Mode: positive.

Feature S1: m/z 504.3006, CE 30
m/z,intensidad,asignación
117.0545,100.0,C5H9O3+
89.0597,68.4,C4H9O2+ (*CCOCCO)
133.0857,40.2,C6H13O3+ (*CCOCCOCCO)
73.0288,38.6,C3H5O2+
59.0497,31.9,C3H7O+
487.2754,28.2,C21H43O12+ loss of NH3
504.3008,24.1,C21H46NO12+ (precursor)
177.1119,14.1,C8H17O4+ (*CCOCCOCCOCCO)
161.0809,12.9,C7H13O4+
87.0441,8.1,C4H7O2+
459.2806,6.2,C20H43O11+ loss of CH3NO
205.1077,5.0,C9H17O5+
103.0752,3.6,
221.1389,2.8,
Which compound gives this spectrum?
[M+NH4]+ of C21H42O12, probably COC(=O)COCCOCCOCCOCCOCCOCCOCCOCCOCCO. Class: Carboxylic acids and derivatives. (p = 0.76). RT 7.5 min.
Candidates for C21H42O12 [M+NH4]+, with the chance of each: COC(=O)COCCOCCOCCOCCOCCOCCOCCOCCOCCO (0.76); other (0.24)

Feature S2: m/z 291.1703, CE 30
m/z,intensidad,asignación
291.1702,100.0,C16H23N2O3+ (precursor)
84.0809,82.0,C5H10N+
162.0911,46.9,C10H12NO+
130.0860,28.0,C6H12NO2+
246.1492,18.3,C15H20NO2+ loss of CH3NO
245.0921,13.0,
159.0916,12.6,C10H11N2+
130.0648,12.2,C9H8N+
228.1386,11.4,C15H18NO+ loss of CH5NO2
176.1072,7.6,C11H14NO+
227.0816,7.4,
188.0706,6.6,C11H10NO2+
185.0701,5.5,
184.0757,4.2,
Which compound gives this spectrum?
Ion formula probably C16H23N2O3+. (p = 0.77). RT 7.0 min.

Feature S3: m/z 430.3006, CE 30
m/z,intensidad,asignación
89.0597,100.0,C4H9O2+
59.0497,75.3,C3H7O+
133.0858,60.4,C6H13O3+
87.0441,57.5,C4H7O2+
413.2739,29.6,C19H41O9+ loss of NH3
239.1484,25.5,C10H23O6+
117.0908,23.9,C6H13O2+
385.2120,23.6,
237.1597,19.3,
220.1336,18.2,C13H18NO2+
219.1017,18.1,C13H15O3+
103.0389,17.4,C4H7O3+
297.1906,13.2,C13H29O7+
177.1111,12.7,C8H17O4+
Identity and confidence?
Ion C19H44NO9+, likely [M+NH4]+ of C19H40O9; structure open. Class: Organooxygen compounds. (p = 0.89). RT 7.9 min.
Candidates for C19H40O9 [M+NH4]+, with the chance of each: CC(CO)OCC(C)OCC(C)OCCOCCOCCOCCOCCO (in silico) (0.15); other (0.85)

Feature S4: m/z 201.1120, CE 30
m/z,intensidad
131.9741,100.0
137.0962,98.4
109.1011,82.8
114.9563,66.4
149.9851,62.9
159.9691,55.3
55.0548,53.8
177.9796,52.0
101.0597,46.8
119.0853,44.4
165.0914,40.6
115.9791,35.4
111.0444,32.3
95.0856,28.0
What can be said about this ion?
Ion formula C10H17O4+; adduct and structure open. RT 6.8 min.

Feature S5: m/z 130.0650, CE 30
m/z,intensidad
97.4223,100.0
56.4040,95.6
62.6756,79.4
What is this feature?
Ion formula C9H8N+; adduct and structure open. May be an in-source fragment. Some main peaks are unassigned, so the spectrum may be mixed. RT 7.5 min.

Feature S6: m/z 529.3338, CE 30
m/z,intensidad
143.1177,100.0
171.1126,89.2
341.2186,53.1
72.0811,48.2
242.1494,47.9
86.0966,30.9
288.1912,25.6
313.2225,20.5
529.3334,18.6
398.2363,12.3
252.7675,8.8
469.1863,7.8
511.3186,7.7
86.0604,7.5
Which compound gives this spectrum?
Small ions: 171.1126 C8H15N2O2+, 143.1177 C7H15N2O+, 86.0966 C5H12N+, 86.0604 C4H8NO+, 72.0811 C4H10N+. Formula candidates: C24H45N6O7+ (81% of fragment height). RT 7.7 min.

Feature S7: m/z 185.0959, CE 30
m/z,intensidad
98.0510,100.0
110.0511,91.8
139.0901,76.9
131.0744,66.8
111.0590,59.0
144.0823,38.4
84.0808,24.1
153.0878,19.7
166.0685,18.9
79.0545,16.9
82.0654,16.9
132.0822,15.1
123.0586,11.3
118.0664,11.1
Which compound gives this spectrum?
Mass differences fit CH2O2 to 139.0901. Small ions: 79.0545 C6H7+. RT 7.0 min.

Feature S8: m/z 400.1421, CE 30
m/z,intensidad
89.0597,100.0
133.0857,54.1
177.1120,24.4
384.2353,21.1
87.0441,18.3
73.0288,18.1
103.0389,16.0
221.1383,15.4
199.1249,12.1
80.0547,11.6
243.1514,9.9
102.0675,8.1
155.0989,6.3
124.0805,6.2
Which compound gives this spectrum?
Small ions: 133.0857 C6H13O3+, 103.0389 C4H7O3+, 89.0597 C4H9O2+, 87.0441 C4H7O2+, 73.0288 C3H5O2+. The spectrum may be mixed. RT 7.9 min.

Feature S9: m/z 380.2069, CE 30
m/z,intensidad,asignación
380.2064,100.0,C20H30NO6+ (precursor)
85.0285,95.4,C4H5O2+
89.0597,57.8,C4H9O2+
275.1275,49.1,C16H19O4+
133.0859,26.2,C6H13O3+
145.1010,20.8,C11H13+
191.1062,15.8,C12H15O2+
60.0813,12.1,C3H10N+
362.7247,10.6,
73.0287,10.4,C3H5O2+
177.1119,9.6,C8H17O4+
80.0547,9.1,
173.0952,8.5,C12H13O+
90.0630,7.7,
Best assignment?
Ion C20H30NO6+, likely [M+H]+ of C20H29NO6; structure open. Class: Fatty Acyls. (p = 0.88) The spectrum may be mixed. RT 7.9 min.
Candidates for C20H29NO6 [M+H]+, with the chance of each: CC(Cc1ccc(C(C)C(=O)O)cc1)C(=O)OC(CC(=O)[O-])C[N+](C)(C)C (in silico) (0.12); CC(Cc1ccc(C(C)C(=O)OC(CC(=O)[O-])C[N+](C)(C)C)cc1)C(=O)O (in silico) (0.06); other (0.82)

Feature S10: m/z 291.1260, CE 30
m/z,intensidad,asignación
193.1585,100.0,C13H21O+ loss of H2O4S
109.1011,69.8,C8H13+
135.1166,30.5,C10H15+
137.0960,15.9,C9H13O+
95.0854,13.3,C7H11+
123.0804,12.7,C8H11O+
83.0494,12.3,C5H7O+
151.1484,9.7,C11H19+
291.1259,9.3,C13H23O5S+ (precursor)
119.0856,9.2,C9H11+
121.1011,8.6,C9H13+
81.0701,8.6,C6H9+
109.0647,8.0,C7H9O+
151.1117,7.7,C10H15O+
Annotation?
Ion C13H23O5S+, likely [M+H]+ of C13H22O5S; structure open. (p = 0.89). RT 7.9 min.
Candidates for C13H22O5S [M+H]+, with the chance of each: CC1=CC(=O)CC(C)(C)C1CCC(C)OS(=O)(=O)O (in silico) (0.15); other (0.85)

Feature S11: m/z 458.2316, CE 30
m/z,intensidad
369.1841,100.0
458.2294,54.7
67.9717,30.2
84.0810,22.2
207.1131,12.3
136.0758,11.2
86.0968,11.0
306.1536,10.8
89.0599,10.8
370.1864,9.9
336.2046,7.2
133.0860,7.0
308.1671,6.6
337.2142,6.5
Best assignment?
Small ions: 136.0758 C8H10NO+, 133.0860 C6H13O3+, 89.0599 C4H9O2+, 86.0968 C5H12N+, 84.0810 C5H10N+. Formula candidates: C21H36N3O6S+ (77% of fragment height). RT 7.0 min.

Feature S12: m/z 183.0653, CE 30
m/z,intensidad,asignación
123.0441,100.0,C7H7O2+ loss of C2H4O2
105.0334,81.4,C7H5O+ benzoyl
95.0491,70.4,C6H7O+ loss of C3H4O3
155.0702,30.3,C8H11O3+ loss of CO
113.9637,30.1,
140.0467,21.3,C7H8O3+•
155.9749,19.6,
131.9739,16.5,
159.9692,12.1,
177.9565,10.1,
114.9480,7.5,
183.0659,6.6,C9H11O4+ (precursor)
72.9376,6.2,
141.9586,6.2,
What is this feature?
[M+H]+ of C9H10O4, probably Syringaldehyde, COc1cc(C=O)cc(OC)c1O. Class: Phenols. (p = 0.76) The spectrum may be mixed. RT 7.1 min.
Candidates for C9H10O4 [M+H]+, with the chance of each: Syringaldehyde, COc1cc(C=O)cc(OC)c1O (0.76); other (0.24)

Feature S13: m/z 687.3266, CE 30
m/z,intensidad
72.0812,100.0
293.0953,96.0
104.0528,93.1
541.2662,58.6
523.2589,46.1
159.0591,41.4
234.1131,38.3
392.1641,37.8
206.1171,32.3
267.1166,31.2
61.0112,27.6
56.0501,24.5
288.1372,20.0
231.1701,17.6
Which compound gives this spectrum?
Small ions: 72.0812 C4H10N+, 56.0501 C3H6N+. Formula candidates: C40H51N2O4S2+ (100% of fragment height). RT 6.9 min.

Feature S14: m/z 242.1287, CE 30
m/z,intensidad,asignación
242.1286,100.0,C14H16N3O+ (precursor)
108.0807,1.0,C7H10N+
133.0757,0.8,C8H9N2+
225.1022,0.6,C14H13N2O+ loss of NH3
226.0979,0.6,C13H12N3O+ loss of CH4
Best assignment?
[M+H]+ of C14H15N3O; a weak lead is 4-[(4-cyclopropyl-6-methylpyrimidin-2-yl)amino]phenol, Cc1cc(C2CC2)nc(Nc2ccc(O)cc2)n1 or something close to it. Class: Benzene and substituted derivatives. (p = 0.51). RT 7.7 min.
Candidates for C14H15N3O [M+H]+, with the chance of each: 4-[(4-cyclopropyl-6-methylpyrimidin-2-yl)amino]phenol, Cc1cc(C2CC2)nc(Nc2ccc(O)cc2)n1 (0.36); Cyprodinil-TP-CGA-275535, Cc1cc(C2CC2)nc(Nc2cccc(O)c2)n1 (0.34); other (0.30)

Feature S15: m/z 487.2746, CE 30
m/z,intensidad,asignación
117.0545,100.0,C5H9O3+
89.0597,49.4,C4H9O2+
59.0497,34.7,C3H7O+
133.0858,31.5,C6H13O3+
87.0439,9.9,C4H7O2+
161.0809,9.3,C7H13O4+
177.1118,9.0,C8H17O4+
67.9998,8.4,
131.0703,4.1,C6H11O3+
70.0656,3.1,
487.2748,3.0,C21H43O12+ (precursor)
118.0576,2.9,
73.0652,2.1,
103.0390,2.0,
What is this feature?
[M+H]+ of C21H42O12; best candidate, uncertain: COC(=O)COCCOCCOCCOCCOCCOCCOCCOCCOCCO. Class: Carboxylic acids and derivatives. (p = 0.62). RT 7.6 min.
Candidates for C21H42O12 [M+H]+, with the chance of each: COC(=O)COCCOCCOCCOCCOCCOCCOCCOCCOCCO (0.62); O=C(O)CCOCCOCCOCCOCCOCCOCCOCCOCCOCCO (0.07); other (0.31)

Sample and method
Mass spectrometer: Thermo Scientific Q Exactive Plus
